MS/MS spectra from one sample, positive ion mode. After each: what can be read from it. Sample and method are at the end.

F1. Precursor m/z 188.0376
Strong: 160.043 [C6H10NO2S+ loss of CO] 114.037 [C5H8NS+ loss of C2H2O3] 115.046
Medium: 90.037 [C3H8NS+ loss of C4H2O3] 98.060 [C5H8NO+ loss of C2H2O2S] 118.943 128.938 84.960 97.969 [C3NOS+ loss of C4H10O2] 74.953
-> Best ion formula, uncertain: C7H10NO3S+. Elutes at 218 s.

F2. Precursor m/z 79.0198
Strong: 63.998
Medium: 79.021 [precursor]
Weak: 65.993 61.011 [C2H5S+ loss of H2O] 62.990 [CH3OS+ loss of CH4] 62.019 77.037 65.966 62.982 64.985
-> The ion is C2H7OS+. Elutes at 163 s.
Possible structures for C2H6OS [M+H]+ (probability): 0.18 Dimethyl sulfoxide, C[S+](C)[O-] | 0.07 2-Mercaptoethanol, OCCS | 0.04 methylsulfanyloxymethane, COSC | 0.04 C=S(C)O | 0.04 1-sulfanylethanol, CC(O)S | 0.63 none of these

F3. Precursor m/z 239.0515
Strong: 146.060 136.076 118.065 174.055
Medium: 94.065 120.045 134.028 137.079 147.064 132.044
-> No formula scored well. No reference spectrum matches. Elutes at 204 s.

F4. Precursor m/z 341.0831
Strong: 134.027 [C4H8NO2S+] 136.043 [C4H10NO2S+]
Medium: 269.063 [C8H17N2O4S2+ loss of C3H4O2] 168.015 [C4H10NO2S2+] 238.021 [C7H12NO4S2+] 206.048 [C7H12NO4S+]
Weak: 102.055 [C4H8NO2+] 88.040 [C3H6NO2+] 210.074 88.021 [C3H6NS+]
-> Best ion formula, uncertain: C11H21N2O6S2+. Likely class: Carboxylic acids and derivatives. Elutes at 211 s.

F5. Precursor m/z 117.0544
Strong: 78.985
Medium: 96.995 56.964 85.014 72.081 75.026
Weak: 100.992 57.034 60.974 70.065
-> Ion C5H9O3+, likely [M+H]+ of C5H8O3; structure open. Some main peaks are unassigned, so the spectrum may be mixed. Elutes at 213 s.

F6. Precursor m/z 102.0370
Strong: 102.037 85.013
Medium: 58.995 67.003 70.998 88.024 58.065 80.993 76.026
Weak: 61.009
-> Best ion formula, uncertain: C4H8NS+. Elutes at 155 s.

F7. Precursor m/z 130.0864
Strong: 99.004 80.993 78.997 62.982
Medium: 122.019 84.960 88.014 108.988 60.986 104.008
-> Best ion formula, uncertain: C6H12NO2+. Some main peaks are unassigned, so the spectrum may be mixed. Elutes at 129 s.

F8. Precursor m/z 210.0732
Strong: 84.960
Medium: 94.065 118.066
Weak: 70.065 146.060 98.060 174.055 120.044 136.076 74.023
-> By mass alone: 98.060 C5H8NO+, 94.065 C6H8N+, 74.023 C2H4NO2+, 70.065 C4H8N+. No formula scored well. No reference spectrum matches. Elutes at 231 s.

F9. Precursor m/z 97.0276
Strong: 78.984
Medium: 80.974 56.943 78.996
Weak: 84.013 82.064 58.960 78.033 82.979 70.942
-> No formula scored well. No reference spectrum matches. Elutes at 207 s.

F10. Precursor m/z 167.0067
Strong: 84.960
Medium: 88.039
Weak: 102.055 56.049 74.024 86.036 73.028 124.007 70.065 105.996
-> By mass alone: 74.024 C2H4NO2+. No formula scored well. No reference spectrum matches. Elutes at 142 s.

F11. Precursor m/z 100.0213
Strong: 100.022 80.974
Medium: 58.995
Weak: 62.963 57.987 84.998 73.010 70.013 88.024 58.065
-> Best ion formula, uncertain: C4H6NS+. Elutes at 142 s.

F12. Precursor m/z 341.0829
Strong: 134.027 [C4H8NO2S+] 168.015 [C4H10NO2S2+]
Medium: 269.063 [C8H17N2O4S2+ loss of C3H4O2] 136.043 [C4H10NO2S+] 102.055 [C4H8NO2+] 238.020 [C7H12NO4S2+]
Weak: 88.022 [C3H6NS+] 206.049 [C7H12NO4S+] 88.039 [C3H6NO2+] 208.064 [C7H14NO4S+]
-> Best ion formula, uncertain: C11H21N2O6S2+. Elutes at 160 s.

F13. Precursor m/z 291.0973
Strong: 215.081 [C12H11N2O2+ loss of C2H4O3]
Medium: 209.071 [C13H9N2O+ loss of CH6O4] 243.077 [C13H11N2O3+ loss of CH4O2] 183.092 [C12H11N2+] 181.077 112.991 227.083 [C13H11N2O2+ loss of CH2O2 + H2O] 169.075 197.071 [C12H9N2O+ loss of C2H6O4] 244.079
-> Best ion formula, uncertain: C14H15N2O5+. Elutes at 242 s.

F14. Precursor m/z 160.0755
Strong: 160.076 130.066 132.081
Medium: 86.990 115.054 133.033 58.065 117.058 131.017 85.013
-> The ion is C10H10NO+. Elutes at 162 s.

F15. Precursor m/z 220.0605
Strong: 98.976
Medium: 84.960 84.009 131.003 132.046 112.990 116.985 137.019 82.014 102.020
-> Best ion formula, uncertain: C11H10NO4+. This ion alone may not settle the call. Some main peaks are unassigned, so the spectrum may be mixed. Elutes at 179 s.

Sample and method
Species: Pseudomonas aeruginosa
Acquired on: maXis
Preparation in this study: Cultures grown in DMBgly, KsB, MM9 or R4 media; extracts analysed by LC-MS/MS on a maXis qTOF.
Medium: DMBgly
Strain: TUEPA
Project: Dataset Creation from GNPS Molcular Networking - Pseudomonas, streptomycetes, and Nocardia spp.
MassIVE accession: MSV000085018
